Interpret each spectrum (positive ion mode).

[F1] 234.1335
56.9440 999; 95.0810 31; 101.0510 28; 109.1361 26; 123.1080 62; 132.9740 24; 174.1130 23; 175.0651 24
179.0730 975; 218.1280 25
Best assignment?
Tentative composition C10H20NO5+. This scan alone may not settle the call. Much of the strong signal is not assigned to this ion. tR 56.6 min.

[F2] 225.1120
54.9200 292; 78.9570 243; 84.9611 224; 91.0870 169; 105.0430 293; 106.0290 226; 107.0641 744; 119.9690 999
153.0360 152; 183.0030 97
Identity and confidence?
The ion is C12H17O4+. This scan alone may not settle the call. Much of the strong signal is not assigned to this ion. tR 56.6 min.

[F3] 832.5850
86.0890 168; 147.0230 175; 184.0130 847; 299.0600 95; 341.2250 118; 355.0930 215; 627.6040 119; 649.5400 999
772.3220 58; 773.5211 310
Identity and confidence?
Tentative composition C48H83NO8P+. tR 56.6 min.

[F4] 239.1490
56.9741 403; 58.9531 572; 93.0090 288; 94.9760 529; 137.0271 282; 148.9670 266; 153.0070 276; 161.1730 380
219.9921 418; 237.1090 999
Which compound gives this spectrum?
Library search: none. No formula scored well. tR 56.6 min.

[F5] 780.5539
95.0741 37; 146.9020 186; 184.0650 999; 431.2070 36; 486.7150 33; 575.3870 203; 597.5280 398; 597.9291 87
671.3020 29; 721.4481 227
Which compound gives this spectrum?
Tentative composition C44H79NO8P+. tR 56.6 min.

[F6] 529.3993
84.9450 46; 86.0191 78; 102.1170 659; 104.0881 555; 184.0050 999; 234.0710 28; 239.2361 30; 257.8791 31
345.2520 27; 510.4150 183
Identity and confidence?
Tentative composition C32H53N2O4+. This scan alone may not settle the call. Much of the strong signal is not assigned to this ion. tR 56.5 min.

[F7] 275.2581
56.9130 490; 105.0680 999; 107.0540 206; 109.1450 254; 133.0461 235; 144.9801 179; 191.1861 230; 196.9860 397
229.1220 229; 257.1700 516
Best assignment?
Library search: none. No formula scored well. tR 56.6 min.

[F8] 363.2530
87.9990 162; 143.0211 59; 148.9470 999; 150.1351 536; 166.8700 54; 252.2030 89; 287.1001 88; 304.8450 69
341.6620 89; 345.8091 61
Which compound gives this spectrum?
Tentative composition C22H35O4+. Much of the strong signal is not assigned to this ion. tR 56.6 min.

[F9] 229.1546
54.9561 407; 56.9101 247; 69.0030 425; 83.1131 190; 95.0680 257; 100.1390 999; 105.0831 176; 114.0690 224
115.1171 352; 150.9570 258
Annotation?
Tentative composition C11H21N2O3+. This scan alone may not settle the call. tR 56.6 min.

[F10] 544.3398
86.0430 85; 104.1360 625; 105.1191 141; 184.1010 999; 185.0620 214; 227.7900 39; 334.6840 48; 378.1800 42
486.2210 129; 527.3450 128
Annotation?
Tentative composition C28H51NO7P+. Much of the strong signal is not assigned to this ion. tR 56.6 min.

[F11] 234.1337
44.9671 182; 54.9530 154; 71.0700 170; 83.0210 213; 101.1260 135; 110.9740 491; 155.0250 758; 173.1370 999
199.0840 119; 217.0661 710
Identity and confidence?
Tentative composition C10H20NO5+. This scan alone may not settle the call. Much of the strong signal is not assigned to this ion. tR 56.6 min.

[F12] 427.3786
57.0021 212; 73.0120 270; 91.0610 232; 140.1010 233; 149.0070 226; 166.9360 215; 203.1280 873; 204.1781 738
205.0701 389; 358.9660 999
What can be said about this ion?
Tentative composition C26H51O4+. Much of the strong signal is not assigned to this ion. tR 56.6 min.

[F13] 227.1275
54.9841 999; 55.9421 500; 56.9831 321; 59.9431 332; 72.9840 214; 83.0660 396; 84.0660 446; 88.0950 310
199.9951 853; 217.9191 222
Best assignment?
The ion is C12H19O4+. This scan alone may not settle the call. Much of the strong signal is not assigned to this ion. tR 56.5 min.

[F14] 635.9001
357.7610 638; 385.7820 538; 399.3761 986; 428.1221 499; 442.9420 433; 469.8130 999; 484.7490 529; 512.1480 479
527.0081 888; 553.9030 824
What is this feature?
Likely inorganic or metal-containing ion. Estimated probability 0.65. tR 56.6 min.

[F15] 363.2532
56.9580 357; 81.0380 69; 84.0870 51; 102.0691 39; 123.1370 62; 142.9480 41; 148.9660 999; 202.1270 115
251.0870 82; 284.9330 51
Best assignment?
The ion is C22H35O4+. This scan alone may not settle the call. Much of the strong signal is not assigned to this ion. tR 56.6 min.

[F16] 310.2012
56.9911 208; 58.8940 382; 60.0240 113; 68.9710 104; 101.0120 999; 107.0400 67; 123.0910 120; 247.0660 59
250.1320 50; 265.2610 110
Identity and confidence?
Tentative composition C17H28NO4+. This scan alone may not settle the call. tR 56.6 min.

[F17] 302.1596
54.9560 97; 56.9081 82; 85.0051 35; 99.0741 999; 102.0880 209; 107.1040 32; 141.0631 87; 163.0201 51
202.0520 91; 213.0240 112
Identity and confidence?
The ion is C14H24NO6+. This scan alone may not settle the call. Much of the strong signal is not assigned to this ion. tR 56.6 min.

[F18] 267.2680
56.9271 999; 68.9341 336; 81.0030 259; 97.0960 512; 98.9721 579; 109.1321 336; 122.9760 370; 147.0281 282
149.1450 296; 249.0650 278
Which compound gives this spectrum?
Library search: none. No formula scored well. tR 56.6 min.

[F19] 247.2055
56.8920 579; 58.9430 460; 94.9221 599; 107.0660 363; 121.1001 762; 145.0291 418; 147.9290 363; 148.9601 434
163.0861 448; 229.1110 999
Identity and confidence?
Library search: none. No formula scored well. tR 56.6 min.

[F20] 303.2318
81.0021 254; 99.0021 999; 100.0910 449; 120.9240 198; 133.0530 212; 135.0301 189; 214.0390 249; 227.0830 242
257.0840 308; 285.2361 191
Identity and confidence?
Tentative composition C20H31O2+. Much of the strong signal is not assigned to this ion. tR 56.6 min.

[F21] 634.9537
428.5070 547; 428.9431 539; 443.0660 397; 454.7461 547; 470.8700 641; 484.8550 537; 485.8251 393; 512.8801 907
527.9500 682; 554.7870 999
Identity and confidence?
Likely inorganic or metal-containing ion. Estimated probability 0.65. tR 56.6 min.

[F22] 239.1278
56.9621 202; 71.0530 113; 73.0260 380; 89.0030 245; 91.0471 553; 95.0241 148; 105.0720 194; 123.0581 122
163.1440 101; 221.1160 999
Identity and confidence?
Tentative composition C13H19O4+. tR 56.6 min.

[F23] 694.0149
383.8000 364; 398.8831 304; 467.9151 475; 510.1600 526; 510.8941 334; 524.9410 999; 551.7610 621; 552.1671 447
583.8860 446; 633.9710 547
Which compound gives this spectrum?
Likely inorganic or metal-containing ion. Estimated probability 0.65. tR 56.6 min.

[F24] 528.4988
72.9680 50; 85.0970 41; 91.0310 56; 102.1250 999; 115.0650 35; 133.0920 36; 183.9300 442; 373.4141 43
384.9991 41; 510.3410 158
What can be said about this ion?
Tentative composition C32H66NO4+. Much of the strong signal is not assigned to this ion. tR 56.6 min.

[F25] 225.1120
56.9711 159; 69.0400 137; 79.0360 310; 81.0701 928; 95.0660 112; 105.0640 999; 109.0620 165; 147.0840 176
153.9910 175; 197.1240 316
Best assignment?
The ion is C12H17O4+. This scan alone may not settle the call. tR 56.6 min.

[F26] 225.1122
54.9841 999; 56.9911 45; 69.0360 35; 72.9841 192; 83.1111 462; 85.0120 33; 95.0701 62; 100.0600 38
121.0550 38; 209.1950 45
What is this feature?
The ion is C12H17O4+. This scan alone may not settle the call. Much of the strong signal is not assigned to this ion. tR 56.6 min.

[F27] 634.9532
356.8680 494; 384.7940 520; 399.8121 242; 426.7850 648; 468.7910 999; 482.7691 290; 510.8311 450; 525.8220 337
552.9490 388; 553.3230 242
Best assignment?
Likely inorganic or metal-containing ion. Estimated probability 0.65. tR 56.6 min.

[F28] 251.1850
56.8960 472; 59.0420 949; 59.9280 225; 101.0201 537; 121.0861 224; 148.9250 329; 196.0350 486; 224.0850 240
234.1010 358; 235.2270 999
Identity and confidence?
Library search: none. No formula scored well. tR 56.6 min.

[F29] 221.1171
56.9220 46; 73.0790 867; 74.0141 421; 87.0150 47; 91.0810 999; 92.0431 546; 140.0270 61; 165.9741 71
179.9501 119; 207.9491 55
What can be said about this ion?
Tentative composition C13H17O3+. Another ion of the same compound would help confirm this. Much of the strong signal is not assigned to this ion. tR 56.6 min.

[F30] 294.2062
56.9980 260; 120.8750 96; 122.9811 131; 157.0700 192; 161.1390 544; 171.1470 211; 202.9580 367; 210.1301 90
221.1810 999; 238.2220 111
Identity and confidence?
Tentative composition C17H28NO3+. Much of the strong signal is not assigned to this ion. tR 56.6 min.

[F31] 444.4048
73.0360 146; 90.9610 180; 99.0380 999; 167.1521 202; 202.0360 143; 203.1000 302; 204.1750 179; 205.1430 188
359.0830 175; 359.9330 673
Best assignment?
Tentative composition C26H54NO4+. Much of the strong signal is not assigned to this ion. tR 56.6 min.

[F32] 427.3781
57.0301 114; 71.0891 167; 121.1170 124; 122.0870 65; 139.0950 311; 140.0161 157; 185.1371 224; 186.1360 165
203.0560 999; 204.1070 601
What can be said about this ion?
The ion is C26H51O4+. This scan alone may not settle the call. Much of the strong signal is not assigned to this ion. tR 56.6 min.

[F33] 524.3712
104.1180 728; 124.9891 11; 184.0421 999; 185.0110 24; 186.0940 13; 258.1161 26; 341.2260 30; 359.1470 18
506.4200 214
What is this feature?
Tentative composition C26H55NO7P+. This scan alone may not settle the call. tR 56.6 min.

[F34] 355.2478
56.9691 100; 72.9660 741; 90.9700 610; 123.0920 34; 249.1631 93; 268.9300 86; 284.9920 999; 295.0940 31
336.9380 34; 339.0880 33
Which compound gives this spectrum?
Likely siloxane background ion. This scan alone may not settle the call. Estimated probability 0.93. tR 56.6 min.

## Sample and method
Sample origin: Homo sapiens
MS platform: Orbitrap Eclipse
Study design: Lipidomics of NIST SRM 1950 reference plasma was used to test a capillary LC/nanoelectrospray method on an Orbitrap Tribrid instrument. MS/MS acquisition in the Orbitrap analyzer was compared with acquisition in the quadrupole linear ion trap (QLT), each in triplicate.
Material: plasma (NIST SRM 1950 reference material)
Method: MS/MS in quadrupole linear ion trap
Data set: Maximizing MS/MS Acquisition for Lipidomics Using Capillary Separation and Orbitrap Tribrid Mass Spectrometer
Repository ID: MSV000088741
